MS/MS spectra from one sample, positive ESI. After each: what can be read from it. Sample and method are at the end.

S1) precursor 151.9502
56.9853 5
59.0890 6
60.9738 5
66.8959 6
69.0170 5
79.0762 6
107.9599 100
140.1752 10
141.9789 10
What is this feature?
Reads as inorganic or metal-containing ion. Retention time: 903 s.

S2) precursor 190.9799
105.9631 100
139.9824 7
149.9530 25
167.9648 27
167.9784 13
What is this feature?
Reads as inorganic or metal-containing ion. Retention time: 890 s.

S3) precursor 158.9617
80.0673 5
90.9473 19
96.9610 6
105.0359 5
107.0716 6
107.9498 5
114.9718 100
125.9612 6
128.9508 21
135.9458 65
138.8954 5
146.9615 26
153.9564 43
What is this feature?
Reads as inorganic or metal-containing ion. Retention time: 909 s.

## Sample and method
Listed for the study as a whole: Synechococcus, environmental samples
MS platform: LTQ Orbitrap Elite
Preparation in this study: Solid-phase extraction (PPL) of dissolved organic matter; LC-MS/MS on LTQ Orbitrap Elite in positive mode.
Study design: Interlaboratory comparison of LC-MS analysis of marine dissolved organic matter and algal extracts. Samples include algal extract (A) at several dilutions or spikes, a marine sample (M), a blank and a pooled QC.
Sample metadata: method: LTQ Orbitrap Elite, positive mode, MS2
Project: DOM Interlab-LC-MS 2021 Lab 04
Tags: DOM
